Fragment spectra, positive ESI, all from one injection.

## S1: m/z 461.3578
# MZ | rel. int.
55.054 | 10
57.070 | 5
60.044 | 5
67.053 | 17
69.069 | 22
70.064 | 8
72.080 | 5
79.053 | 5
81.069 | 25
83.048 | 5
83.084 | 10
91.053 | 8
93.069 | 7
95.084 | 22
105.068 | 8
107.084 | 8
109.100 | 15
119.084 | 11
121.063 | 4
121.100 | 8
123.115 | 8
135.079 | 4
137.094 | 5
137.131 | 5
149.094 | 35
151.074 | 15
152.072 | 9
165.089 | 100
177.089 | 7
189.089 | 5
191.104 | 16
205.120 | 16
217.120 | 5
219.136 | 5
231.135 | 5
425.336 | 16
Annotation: Neutral losses: 2 H2O to 425.336. Low-mass fragments fit 72.080 C4H10N+, 70.064 C4H8N+, 69.069 C5H9+, 60.044 C2H6NO+, 57.070 C4H9+, 55.054 C4H7+. Retention 443 s.

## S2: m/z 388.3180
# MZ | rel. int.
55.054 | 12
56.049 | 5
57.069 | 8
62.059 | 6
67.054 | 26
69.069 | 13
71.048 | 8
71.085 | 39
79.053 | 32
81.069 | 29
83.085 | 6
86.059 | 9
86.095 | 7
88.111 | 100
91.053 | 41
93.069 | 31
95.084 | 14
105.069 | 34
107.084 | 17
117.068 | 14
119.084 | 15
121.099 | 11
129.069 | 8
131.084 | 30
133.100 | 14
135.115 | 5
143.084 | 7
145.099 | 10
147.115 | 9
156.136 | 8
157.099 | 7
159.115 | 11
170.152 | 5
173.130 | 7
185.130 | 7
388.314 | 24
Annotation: Low-mass fragments fit 83.085 C6H11+, 71.085 C5H11+, 69.069 C5H9+, 67.054 C5H7+, 62.059 C2H8NO+, 57.069 C4H9+, 55.054 C4H7+. Retention 445 s.

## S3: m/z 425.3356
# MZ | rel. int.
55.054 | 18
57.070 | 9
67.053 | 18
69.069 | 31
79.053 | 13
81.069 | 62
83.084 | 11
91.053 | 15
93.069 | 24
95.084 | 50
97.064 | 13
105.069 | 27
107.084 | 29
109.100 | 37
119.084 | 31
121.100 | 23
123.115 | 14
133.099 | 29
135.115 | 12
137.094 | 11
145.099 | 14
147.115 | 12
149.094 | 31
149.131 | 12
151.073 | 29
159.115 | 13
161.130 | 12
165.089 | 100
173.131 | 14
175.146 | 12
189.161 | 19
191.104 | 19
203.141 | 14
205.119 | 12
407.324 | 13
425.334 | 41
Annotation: Neutral losses: H2O to 407.324. Low-mass fragments fit 69.069 C5H9+, 57.070 C4H9+, 55.054 C4H7+. Retention 447 s.

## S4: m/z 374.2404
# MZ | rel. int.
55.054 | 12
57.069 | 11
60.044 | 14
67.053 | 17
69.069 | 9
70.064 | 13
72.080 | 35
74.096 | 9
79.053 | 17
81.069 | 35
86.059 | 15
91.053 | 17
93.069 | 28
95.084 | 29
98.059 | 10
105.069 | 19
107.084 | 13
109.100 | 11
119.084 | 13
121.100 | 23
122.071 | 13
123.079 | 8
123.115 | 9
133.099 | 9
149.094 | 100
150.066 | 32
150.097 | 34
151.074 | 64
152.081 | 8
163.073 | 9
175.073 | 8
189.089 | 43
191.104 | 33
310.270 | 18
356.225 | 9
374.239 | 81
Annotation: Low-mass fragments fit 152.081 C7H10N3O+, 74.096 C4H12N+, 72.080 C4H10N+, 70.064 C4H8N+, 69.069 C5H9+, 60.044 C2H6NO+, 57.069 C4H9+, 55.054 C4H7+. Retention 440 s.

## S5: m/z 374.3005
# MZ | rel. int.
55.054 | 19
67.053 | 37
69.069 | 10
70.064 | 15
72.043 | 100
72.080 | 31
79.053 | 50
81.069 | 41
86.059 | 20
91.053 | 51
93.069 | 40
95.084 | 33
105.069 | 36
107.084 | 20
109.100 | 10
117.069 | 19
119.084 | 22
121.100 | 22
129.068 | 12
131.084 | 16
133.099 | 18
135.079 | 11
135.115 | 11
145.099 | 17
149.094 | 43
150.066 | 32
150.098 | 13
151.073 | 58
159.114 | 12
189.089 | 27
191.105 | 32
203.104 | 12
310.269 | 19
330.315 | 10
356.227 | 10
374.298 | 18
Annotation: Low-mass fragments fit 72.080 C4H10N+, 72.043 C3H6NO+, 70.064 C4H8N+, 69.069 C5H9+, 55.054 C4H7+. Possible markers: 70.064 (proline immonium). Retention 443 s.

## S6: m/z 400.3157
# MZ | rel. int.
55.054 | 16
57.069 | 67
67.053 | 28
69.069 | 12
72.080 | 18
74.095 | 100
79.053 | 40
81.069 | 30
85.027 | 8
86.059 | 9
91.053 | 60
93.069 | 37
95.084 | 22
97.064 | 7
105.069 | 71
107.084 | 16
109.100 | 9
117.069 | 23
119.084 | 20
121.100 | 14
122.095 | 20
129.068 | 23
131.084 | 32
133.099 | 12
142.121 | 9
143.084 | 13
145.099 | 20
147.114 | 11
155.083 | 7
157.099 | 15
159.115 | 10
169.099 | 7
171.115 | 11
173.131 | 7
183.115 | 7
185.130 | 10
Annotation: Low-mass fragments fit 86.059 C4H8NO+, 74.095 C4H12N+, 72.080 C4H10N+, 69.069 C5H9+, 57.069 C4H9+, 55.054 C4H7+. Retention 448 s.

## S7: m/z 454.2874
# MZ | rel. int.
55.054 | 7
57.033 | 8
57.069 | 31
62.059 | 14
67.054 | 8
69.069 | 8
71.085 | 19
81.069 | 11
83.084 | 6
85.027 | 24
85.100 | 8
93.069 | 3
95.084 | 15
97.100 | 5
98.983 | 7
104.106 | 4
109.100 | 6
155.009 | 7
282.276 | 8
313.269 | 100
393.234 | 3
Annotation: Neutral losses: C2H8NO4P to 313.269. Low-mass fragments fit 71.085 C5H11+, 69.069 C5H9+, 67.054 C5H7+, 62.059 C2H8NO+, 57.069 C4H9+, 57.033 C3H5O+, 55.054 C4H7+. Retention 441 s.

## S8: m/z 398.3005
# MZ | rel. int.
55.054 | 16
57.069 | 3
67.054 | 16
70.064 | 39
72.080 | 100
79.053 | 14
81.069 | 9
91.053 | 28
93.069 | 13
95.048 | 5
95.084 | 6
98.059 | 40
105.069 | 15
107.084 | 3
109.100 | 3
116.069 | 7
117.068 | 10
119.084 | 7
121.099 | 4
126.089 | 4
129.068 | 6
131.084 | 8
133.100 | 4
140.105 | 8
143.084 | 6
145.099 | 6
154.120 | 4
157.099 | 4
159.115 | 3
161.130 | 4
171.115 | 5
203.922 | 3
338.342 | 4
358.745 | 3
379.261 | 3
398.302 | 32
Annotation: Low-mass fragments fit 72.080 C4H10N+, 70.064 C4H8N+, 67.054 C5H7+, 55.054 C4H7+. Possible markers: 70.064 (proline immonium). Retention 445 s.

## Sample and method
Sample origin: Mus musculus
Mass spectrometer: Q Exactive
Material: feces
Strain: C57BL/6J
Method: Q Exactive
Title: Hyperglycemic Gut Antibiotic Resilience
